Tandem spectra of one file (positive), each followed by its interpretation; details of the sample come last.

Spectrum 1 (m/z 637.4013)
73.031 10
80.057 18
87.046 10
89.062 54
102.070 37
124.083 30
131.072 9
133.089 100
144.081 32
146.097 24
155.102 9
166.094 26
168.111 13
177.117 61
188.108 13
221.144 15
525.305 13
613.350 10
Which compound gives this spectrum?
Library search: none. No formula scored well. RT = 4.7 min

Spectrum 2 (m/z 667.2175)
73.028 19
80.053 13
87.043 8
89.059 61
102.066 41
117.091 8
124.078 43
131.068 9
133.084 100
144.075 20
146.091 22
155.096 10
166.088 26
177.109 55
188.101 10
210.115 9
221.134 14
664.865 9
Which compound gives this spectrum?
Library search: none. No formula scored well. Low-mass fragments fit 89.059 C4H9O2+, 87.043 C4H7O2+, 73.028 C3H5O2+. Possible markers: 89.059 (polyethylene glycol unit). RT = 5.0 min

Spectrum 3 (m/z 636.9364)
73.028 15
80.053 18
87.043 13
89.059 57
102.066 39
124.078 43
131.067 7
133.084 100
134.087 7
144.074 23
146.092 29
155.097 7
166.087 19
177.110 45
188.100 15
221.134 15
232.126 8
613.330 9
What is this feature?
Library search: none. No formula scored well. Low-mass fragments fit 89.059 C4H9O2+, 87.043 C4H7O2+, 73.028 C3H5O2+. Possible markers: 89.059 (polyethylene glycol unit). RT = 5.1 min

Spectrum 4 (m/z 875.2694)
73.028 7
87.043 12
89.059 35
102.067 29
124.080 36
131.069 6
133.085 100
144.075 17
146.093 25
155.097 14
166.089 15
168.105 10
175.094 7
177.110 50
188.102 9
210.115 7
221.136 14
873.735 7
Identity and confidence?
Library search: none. No formula scored well. Low-mass fragments fit 89.059 C4H9O2+, 87.043 C4H7O2+, 73.028 C3H5O2+. Possible markers: 89.059 (polyethylene glycol unit). RT = 4.9 min

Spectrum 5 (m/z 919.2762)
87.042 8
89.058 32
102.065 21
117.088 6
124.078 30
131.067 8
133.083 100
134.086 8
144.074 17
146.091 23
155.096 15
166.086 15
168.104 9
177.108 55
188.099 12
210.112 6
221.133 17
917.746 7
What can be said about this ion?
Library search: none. No formula scored well. Low-mass fragments fit 89.058 C4H9O2+. Possible markers: 89.058 (polyethylene glycol unit). RT = 4.9 min

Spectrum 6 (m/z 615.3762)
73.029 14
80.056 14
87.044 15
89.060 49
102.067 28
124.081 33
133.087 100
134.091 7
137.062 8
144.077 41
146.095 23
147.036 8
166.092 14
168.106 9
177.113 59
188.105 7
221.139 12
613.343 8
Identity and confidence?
Likely formula C32H54O11 ([M+H]+, ion C32H55O11+). Likely class: Steroids and steroid derivatives. A better scan would help confirm this. RT = 4.7 min.
Assigned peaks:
- 73.029: C3H5O2+
- 87.044: C4H7O2+
- 89.060: C4H9O2+

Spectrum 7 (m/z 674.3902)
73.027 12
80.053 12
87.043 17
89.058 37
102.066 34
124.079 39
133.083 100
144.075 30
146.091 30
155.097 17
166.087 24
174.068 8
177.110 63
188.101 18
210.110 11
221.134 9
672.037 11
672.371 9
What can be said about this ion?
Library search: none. No formula scored well. Low-mass fragments fit 87.043 C4H7O2+. RT = 5.1 min

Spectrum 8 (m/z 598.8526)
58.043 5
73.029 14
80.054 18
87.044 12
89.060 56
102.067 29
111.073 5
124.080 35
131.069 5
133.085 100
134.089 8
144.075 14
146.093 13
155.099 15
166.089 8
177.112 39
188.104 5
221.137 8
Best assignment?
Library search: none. No formula scored well. Low-mass fragments fit 89.060 C4H9O2+, 87.044 C4H7O2+, 73.029 C3H5O2+. Possible markers: 89.060 (polyethylene glycol unit). RT = 4.7 min

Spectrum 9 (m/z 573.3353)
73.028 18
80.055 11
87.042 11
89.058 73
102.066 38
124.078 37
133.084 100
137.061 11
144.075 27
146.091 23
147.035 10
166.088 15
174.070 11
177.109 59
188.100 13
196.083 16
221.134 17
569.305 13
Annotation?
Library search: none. No formula scored well. Low-mass fragments fit 89.058 C4H9O2+, 73.028 C3H5O2+. Possible markers: 89.058 (polyethylene glycol unit). RT = 5.1 min

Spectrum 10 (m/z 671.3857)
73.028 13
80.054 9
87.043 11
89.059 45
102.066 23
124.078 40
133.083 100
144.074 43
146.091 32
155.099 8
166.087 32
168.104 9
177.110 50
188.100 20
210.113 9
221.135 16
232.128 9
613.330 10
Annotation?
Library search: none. No formula scored well. Low-mass fragments fit 89.059 C4H9O2+, 87.043 C4H7O2+, 73.028 C3H5O2+. Possible markers: 89.059 (polyethylene glycol unit). RT = 5.1 min

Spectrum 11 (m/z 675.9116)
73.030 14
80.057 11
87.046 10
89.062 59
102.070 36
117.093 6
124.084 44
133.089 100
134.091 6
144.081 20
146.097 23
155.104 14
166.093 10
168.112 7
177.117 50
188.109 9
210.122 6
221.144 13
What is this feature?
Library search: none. No formula scored well. RT = 4.7 min

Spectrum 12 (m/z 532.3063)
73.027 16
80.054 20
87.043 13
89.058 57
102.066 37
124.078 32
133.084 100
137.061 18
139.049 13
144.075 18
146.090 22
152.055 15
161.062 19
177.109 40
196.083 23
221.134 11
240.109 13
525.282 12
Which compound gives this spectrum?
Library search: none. No formula scored well. Low-mass fragments fit 89.058 C4H9O2+, 87.043 C4H7O2+, 73.027 C3H5O2+. Possible markers: 89.058 (polyethylene glycol unit). RT = 5.0 min

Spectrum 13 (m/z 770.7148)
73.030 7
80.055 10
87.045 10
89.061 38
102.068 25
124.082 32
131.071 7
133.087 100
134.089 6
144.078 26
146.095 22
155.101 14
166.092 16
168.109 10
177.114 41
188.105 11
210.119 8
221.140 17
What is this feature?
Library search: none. No formula scored well. Low-mass fragments fit 89.061 C4H9O2+, 87.045 C4H7O2+. Possible markers: 89.061 (polyethylene glycol unit). RT = 4.8 min

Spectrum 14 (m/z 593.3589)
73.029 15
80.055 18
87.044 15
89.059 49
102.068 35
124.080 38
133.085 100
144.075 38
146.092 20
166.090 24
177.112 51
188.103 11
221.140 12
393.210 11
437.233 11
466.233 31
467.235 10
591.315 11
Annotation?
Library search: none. No formula scored well. Low-mass fragments fit 89.059 C4H9O2+, 87.044 C4H7O2+, 73.029 C3H5O2+. Possible markers: 89.059 (polyethylene glycol unit). RT = 4.6 min

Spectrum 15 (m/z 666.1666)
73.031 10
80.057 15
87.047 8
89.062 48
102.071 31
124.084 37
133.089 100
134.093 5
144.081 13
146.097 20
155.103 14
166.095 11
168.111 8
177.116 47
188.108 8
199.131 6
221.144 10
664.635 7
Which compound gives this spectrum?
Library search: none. No formula scored well. RT = 4.7 min

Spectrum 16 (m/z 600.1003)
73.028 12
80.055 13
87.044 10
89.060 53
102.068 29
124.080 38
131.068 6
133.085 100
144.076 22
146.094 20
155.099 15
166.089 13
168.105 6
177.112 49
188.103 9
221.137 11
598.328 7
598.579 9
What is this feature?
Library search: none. No formula scored well. Low-mass fragments fit 89.060 C4H9O2+, 87.044 C4H7O2+, 73.028 C3H5O2+. Possible markers: 89.060 (polyethylene glycol unit). RT = 4.6 min

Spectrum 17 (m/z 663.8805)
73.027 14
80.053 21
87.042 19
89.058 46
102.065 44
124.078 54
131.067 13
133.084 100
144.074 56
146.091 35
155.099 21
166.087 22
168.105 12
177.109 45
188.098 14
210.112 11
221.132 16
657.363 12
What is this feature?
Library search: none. No formula scored well. Low-mass fragments fit 89.058 C4H9O2+, 73.027 C3H5O2+. Possible markers: 89.058 (polyethylene glycol unit). RT = 5.1 min

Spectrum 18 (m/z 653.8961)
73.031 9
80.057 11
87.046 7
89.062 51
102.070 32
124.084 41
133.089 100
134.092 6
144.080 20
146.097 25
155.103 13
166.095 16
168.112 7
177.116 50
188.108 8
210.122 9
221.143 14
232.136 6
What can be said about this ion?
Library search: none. No formula scored well. RT = 4.7 min

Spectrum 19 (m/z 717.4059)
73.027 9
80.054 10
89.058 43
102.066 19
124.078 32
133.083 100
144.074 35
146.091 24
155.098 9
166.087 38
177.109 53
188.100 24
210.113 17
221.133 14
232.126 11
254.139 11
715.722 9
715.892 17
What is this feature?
Ion formula probably C36H61O14+. A better scan would help confirm this. Some main peaks are unassigned, so the spectrum may be mixed. RT = 5.0 min

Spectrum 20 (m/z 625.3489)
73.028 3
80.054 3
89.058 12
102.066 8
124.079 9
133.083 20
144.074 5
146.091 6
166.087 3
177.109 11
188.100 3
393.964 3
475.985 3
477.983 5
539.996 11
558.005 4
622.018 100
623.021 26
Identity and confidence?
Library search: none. No formula scored well. Low-mass fragments fit 89.058 C4H9O2+. RT = 5.0 min

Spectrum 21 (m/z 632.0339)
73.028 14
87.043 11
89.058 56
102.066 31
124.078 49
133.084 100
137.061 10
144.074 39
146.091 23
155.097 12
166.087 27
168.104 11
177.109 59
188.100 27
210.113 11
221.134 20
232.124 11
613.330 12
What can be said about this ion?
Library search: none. No formula scored well. Low-mass fragments fit 137.061 C8H9O2+, 89.058 C4H9O2+, 87.043 C4H7O2+, 73.028 C3H5O2+. Possible markers: 89.058 (polyethylene glycol unit). RT = 5.0 min

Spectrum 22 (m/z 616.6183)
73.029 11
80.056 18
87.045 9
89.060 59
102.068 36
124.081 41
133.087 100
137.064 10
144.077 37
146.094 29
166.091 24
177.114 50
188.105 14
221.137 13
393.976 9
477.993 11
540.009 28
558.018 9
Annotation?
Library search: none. No formula scored well. Low-mass fragments fit 89.060 C4H9O2+, 87.045 C4H7O2+, 73.029 C3H5O2+. Possible markers: 89.060 (polyethylene glycol unit). RT = 4.7 min

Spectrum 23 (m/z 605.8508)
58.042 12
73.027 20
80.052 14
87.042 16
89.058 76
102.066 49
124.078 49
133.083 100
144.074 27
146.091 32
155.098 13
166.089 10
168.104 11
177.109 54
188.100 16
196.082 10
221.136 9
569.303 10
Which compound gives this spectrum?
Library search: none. No formula scored well. Low-mass fragments fit 73.027 C3H5O2+. RT = 5.1 min

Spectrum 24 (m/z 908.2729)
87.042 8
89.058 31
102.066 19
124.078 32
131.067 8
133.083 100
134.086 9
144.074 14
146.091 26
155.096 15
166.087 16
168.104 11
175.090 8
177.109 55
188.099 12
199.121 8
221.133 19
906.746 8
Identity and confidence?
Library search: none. No formula scored well. Low-mass fragments fit 89.058 C4H9O2+. Possible markers: 89.058 (polyethylene glycol unit). RT = 4.9 min

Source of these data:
Source: Homo sapiens
Mass spectrometer: impact
Run details: clinical group: Crohn's disease; material: feces; treatment: surgery (ileocolonic resection or colectomy)
Dataset: SEED Grants - IBD Fecal
